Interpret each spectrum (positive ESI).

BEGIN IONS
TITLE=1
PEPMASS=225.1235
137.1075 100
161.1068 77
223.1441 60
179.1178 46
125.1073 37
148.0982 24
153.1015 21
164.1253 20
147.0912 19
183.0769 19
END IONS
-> C11H17N2O3+; most likely C11H16N2O3 as [M+H]+. No structure assigned. Retention 2.4 min.

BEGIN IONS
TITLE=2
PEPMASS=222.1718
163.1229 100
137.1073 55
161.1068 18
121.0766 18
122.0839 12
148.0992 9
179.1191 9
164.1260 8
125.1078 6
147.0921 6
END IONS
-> Fragments: 163.1229 C10H15N2+, 161.1068 C10H13N2+, 137.1073 C8H13N2+. C11H20N5+; most likely C11H19N5 as [M+H]+. No structure assigned. Retention 2.4 min.

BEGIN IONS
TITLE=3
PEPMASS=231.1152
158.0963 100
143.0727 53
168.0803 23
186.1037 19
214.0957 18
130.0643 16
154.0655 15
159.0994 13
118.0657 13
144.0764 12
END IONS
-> By mass alone: 118.0657 C8H8N+. Retention 2.4 min.

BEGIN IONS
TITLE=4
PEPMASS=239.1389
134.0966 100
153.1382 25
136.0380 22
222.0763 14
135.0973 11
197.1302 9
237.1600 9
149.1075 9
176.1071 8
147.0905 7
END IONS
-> Best ion formula, uncertain: C12H19N2O3+. Retention 2.5 min.

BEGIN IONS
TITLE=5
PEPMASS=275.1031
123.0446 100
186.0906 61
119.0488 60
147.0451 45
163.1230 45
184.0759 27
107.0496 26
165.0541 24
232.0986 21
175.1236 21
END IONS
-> Best ion formula, uncertain: C14H15N2O4+. Retention 2.5 min.

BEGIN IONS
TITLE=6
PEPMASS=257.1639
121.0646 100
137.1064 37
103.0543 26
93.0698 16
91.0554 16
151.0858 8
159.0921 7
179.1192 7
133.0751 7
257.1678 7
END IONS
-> By mass alone: 159.0921 C10H11N2+, 121.0646 C8H9O+, 103.0543 C8H7+, 93.0698 C7H9+. Retention 2.5 min.

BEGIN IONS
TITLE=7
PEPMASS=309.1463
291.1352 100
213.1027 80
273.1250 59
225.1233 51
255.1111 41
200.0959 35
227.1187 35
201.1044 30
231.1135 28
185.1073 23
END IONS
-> Best ion formula, uncertain: C15H21N2O5+. This scan alone may not settle the call. Retention 2.5 min.

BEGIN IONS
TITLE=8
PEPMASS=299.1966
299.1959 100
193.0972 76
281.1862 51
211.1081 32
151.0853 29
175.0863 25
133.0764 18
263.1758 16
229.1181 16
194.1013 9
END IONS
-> Assigned ions: 281.1862 C15H25N2O3+, 211.1081 C10H15N2O3+. Best ion formula, uncertain: C15H27N2O4+. Retention 2.5 min.

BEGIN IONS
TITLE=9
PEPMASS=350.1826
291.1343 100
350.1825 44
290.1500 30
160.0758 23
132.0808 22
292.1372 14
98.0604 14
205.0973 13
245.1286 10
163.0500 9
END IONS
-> C16H24N5O4+; most likely C16H23N5O4 as [M+H]+. No structure assigned. Retention 2.6 min.

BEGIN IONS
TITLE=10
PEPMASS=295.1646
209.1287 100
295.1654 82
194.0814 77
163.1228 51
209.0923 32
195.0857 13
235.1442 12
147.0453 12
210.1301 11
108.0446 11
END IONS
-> Best ion formula, uncertain: C15H23N2O4+. Retention 2.6 min.

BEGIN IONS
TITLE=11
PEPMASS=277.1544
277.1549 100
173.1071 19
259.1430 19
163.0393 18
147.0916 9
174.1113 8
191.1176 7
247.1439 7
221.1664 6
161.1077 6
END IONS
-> Composition C15H21N2O3+; not identified further. This scan alone may not settle the call. Retention 2.6 min.

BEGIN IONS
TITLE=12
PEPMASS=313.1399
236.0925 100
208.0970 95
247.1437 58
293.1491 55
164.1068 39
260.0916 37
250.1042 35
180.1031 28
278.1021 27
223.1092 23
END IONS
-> C14H21N2O6+; most likely C14H20N2O6 as [M+H]+. No structure assigned. This scan alone may not settle the call. Retention 2.6 min.

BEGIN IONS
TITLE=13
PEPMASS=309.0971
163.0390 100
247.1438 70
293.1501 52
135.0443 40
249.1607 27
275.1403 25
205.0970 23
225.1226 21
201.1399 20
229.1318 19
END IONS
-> Peaks explained: 163.0390 C9H7O3+, 135.0443 C8H7O2+. Best ion formula, uncertain: C15H17O7+. Some main peaks are unassigned, so the spectrum may be mixed. Retention 2.7 min.

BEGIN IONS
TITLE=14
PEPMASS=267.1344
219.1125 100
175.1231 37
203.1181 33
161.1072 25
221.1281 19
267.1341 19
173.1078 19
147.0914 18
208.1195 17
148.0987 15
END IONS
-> C13H19N2O4+; most likely C13H18N2O4 as [M+H]+. No structure assigned. Likely class: Diazines. Retention 2.7 min.

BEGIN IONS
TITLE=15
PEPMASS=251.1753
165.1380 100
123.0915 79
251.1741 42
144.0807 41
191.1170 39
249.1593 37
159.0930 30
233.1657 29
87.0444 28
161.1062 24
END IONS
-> Assigned ions: 233.1657 C14H21N2O+, 191.1170 C11H15N2O+, 165.1380 C10H17N2+, 123.0915 C7H11N2+. Best ion formula, uncertain: C14H23N2O2+. Retention 2.7 min.

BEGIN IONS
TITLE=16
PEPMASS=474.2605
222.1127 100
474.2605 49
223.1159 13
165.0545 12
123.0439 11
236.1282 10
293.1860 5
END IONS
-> Likely Di-dihydrocaffeoyl spermidine, O=C(CCc1ccc(O)c(O)c1)NCCCCNCCCNC(=O)CCc1ccc(O)c(O)c1 (C25H35N3O6, [M+H]+). Likely class: Phenols. Retention 2.7 min.
Possible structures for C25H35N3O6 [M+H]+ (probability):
  81% Di-dihydrocaffeoyl spermidine, O=C(CCc1ccc(O)c(O)c1)NCCCCNCCCNC(=O)CCc1ccc(O)c(O)c1
  6% NCCCCN(CCCNC(=O)CCc1ccc(O)c(O)c1)C(=O)CCc1ccc(O)c(O)c1
  3% NCCCNCCCCN(C(=O)CCc1ccc(O)c(O)c1)C(=O)CCc1ccc(O)c(O)c1
  3% NCCCN(CCCCNC(=O)CCc1ccc(O)c(O)c1)C(=O)CCc1ccc(O)c(O)c1
  7% none of these

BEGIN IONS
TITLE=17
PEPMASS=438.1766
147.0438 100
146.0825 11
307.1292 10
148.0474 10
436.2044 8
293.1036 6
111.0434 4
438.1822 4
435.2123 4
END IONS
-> C21H28NO9+; most likely C21H24O9 as [M+NH4]+. No structure assigned. This scan alone may not settle the call. Retention 2.7 min.

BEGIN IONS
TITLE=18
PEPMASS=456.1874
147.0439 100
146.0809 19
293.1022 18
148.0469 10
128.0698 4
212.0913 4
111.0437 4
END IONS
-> Fragment formulas: 293.1022 C15H17O6+, 212.0913 C10H14NO4+, 147.0439 C9H7O2+, 146.0809 C6H12NO3+, 128.0698 C6H10NO2+, 111.0437 C6H7O2+. C21H30NO10+; most likely C21H29NO10 as [M+H]+. No structure assigned. Retention 2.7 min.

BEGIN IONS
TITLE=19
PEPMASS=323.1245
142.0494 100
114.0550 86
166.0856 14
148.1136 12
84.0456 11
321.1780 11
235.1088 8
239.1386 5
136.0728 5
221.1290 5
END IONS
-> Main product ions: 239.1386 C12H19N2O3+, 166.0856 C9H12NO2+, 142.0494 C6H8NO3+, 114.0550 C5H8NO2+. C15H19N2O6+; most likely C15H18N2O6 as [M+H]+. No structure assigned. Likely class: Carboxylic acids and derivatives. Retention 2.8 min.

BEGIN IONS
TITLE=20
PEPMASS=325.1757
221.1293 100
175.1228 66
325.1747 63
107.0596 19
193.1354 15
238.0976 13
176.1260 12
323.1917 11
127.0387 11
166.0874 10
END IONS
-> Ranked ion formulas (unconfirmed): C16H25N2O5+ (47% of fragment height). If right, neutral C16H24N2O5, [M+H]+. Retention 2.8 min.

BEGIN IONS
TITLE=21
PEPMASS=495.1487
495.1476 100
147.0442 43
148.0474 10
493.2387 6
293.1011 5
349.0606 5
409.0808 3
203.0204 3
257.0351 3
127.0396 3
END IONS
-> C21H28NaO12+; most likely C21H28O12 as [M+Na]+. No structure assigned. Another ion of the same compound would help confirm this. Retention 2.9 min.

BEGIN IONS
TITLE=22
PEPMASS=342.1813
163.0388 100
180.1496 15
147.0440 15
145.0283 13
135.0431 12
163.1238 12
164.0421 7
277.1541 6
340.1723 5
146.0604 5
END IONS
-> Best ion formula, uncertain: C19H24N3O3+. Retention 2.9 min.

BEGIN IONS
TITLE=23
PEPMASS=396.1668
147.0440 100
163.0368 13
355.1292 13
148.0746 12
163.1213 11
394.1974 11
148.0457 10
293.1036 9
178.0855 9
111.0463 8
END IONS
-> Best ion formula, uncertain: C20H22N5O4+. Retention 3.0 min.

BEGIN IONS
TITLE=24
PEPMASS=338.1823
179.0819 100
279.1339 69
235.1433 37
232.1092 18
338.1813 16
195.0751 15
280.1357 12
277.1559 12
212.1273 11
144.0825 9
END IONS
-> No confident match or formula. Retention 3.0 min.

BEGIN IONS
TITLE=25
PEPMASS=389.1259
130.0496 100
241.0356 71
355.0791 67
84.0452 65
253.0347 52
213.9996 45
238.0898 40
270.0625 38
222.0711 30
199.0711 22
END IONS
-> By mass alone: 130.0496 C5H8NO3+. Retention 3.0 min.

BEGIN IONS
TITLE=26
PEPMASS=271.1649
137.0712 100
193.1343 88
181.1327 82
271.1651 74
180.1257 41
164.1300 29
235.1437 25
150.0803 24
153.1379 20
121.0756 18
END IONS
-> Mass differences fit 2 H2O to 235.1437. By mass alone: 153.1379 C9H17N2+, 137.0712 C7H9N2O+, 121.0756 C7H9N2+. Retention 3.0 min.

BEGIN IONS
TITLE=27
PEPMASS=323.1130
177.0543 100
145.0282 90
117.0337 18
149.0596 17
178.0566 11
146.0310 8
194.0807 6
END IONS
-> Tentatively COc1cc(C=CC(=O)OC2C(C)OC(O)C(O)C2O)ccc1O or a related isomer (C16H20O8, [M+H-H2O]+). Retention 3.1 min.
Possible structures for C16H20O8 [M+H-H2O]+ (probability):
  40% COc1cc(C=CC(=O)OC2C(C)OC(O)C(O)C2O)ccc1O
  6% COc1cc(C=CC(=O)OC2C(O)C(C)OC(O)C2O)ccc1O
  6% COc1cc(C=CC(=O)OC2C(O)OC(C)C(O)C2O)ccc1O
  48% none of these

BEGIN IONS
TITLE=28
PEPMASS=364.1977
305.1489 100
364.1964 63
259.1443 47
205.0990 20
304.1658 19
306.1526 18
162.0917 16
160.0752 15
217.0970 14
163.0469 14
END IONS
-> C17H26N5O4+; most likely C17H25N5O4 as [M+H]+. No structure assigned. Retention 3.1 min.

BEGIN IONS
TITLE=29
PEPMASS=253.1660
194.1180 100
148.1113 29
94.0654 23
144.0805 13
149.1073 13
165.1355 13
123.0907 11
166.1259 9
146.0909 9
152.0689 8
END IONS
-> Ranked ion formulas (unconfirmed): C12H21N4O2+ (44% of fragment height). By mass alone: 149.1073 C9H13N2+, 144.0805 C10H10N+, 94.0654 C6H8N+. Retention 3.1 min.

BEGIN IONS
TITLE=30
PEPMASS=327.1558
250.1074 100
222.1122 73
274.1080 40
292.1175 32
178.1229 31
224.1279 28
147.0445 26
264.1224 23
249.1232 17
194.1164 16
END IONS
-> Best ion formula, uncertain: C15H23N2O6+. Retention 3.1 min.

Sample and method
Source: Solanum tuberosum
Mass spectrometer: maXis
Preparation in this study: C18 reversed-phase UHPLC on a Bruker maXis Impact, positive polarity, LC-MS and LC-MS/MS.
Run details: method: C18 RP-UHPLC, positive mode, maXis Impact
Title: Food potato 2018
